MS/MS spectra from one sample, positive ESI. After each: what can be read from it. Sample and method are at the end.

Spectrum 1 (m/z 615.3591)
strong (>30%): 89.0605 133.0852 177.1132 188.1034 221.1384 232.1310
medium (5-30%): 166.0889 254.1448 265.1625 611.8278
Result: Tentative composition C28H55O14+. This ion alone may not settle the call. Retention time: 3.6 min.
Fragment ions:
- 89.0605: C4H9O2+
- 221.1384: C10H21O5+
- 265.1625: C12H25O6+

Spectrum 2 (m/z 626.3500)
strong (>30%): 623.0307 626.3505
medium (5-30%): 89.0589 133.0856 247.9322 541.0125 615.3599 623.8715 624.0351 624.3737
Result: Tentative composition C30H53NNaO11+. This ion alone may not settle the call. Much of the strong signal is not assigned to this ion. Retention time: 3.6 min.

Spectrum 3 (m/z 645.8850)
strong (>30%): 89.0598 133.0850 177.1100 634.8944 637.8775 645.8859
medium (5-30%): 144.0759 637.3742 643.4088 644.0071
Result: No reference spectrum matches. No formula scored well. Fragments with one fitting formula: 144.0759 C5H10N3O2+, 89.0598 C4H9O2+. Commonly read as 89.0598 (polyethylene glycol unit), though other structures fit. Retention time: 3.6 min.

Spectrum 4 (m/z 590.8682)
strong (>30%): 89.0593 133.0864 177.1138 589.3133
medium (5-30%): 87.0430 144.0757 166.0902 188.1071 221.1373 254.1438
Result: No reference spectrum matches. No formula scored well. Fragments with one fitting formula: 144.0757 C5H10N3O2+, 89.0593 C4H9O2+, 87.0430 C4H7O2+. Commonly read as 89.0593 (polyethylene glycol unit), though other structures fit. Retention time: 3.6 min.

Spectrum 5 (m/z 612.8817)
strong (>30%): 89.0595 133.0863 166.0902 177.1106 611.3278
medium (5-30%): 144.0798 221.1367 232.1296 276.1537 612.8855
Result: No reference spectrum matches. No formula scored well. Fragments with one fitting formula: 144.0798 C10H10N+, 89.0595 C4H9O2+. Commonly read as 89.0595 (polyethylene glycol unit), though other structures fit. Retention time: 3.6 min.

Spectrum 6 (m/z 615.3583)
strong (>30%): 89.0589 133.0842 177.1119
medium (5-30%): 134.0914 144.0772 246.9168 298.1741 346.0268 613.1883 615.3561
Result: Tentative composition C28H55O14+. This ion alone may not settle the call. Retention time: 3.7 min.

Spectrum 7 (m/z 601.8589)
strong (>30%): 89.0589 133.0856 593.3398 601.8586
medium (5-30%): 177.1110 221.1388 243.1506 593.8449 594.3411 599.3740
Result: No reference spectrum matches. No formula scored well. Fragments with one fitting formula: 89.0589 C4H9O2+. Commonly read as 89.0589 (polyethylene glycol unit), though other structures fit. Retention time: 3.6 min.

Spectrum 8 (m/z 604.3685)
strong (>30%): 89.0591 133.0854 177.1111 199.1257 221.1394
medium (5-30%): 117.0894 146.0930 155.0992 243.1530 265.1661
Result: Tentative composition C30H54NO11+. This scan alone may not settle the call. Retention time: 3.6 min.
Fragment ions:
- 89.0591: C4H9O2+
- 177.1111: C8H17O4+
- 221.1394: C13H19NO2+•
- 265.1661: C15H23NO3+•

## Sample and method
Source: Homo sapiens
Instrument: maXis impact HD
Material: stool (fecal swab)
Method: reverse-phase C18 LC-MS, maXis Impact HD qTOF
Extract: 90% ethanol-water
Dataset: American Gut Phase 1 - Metabolomics
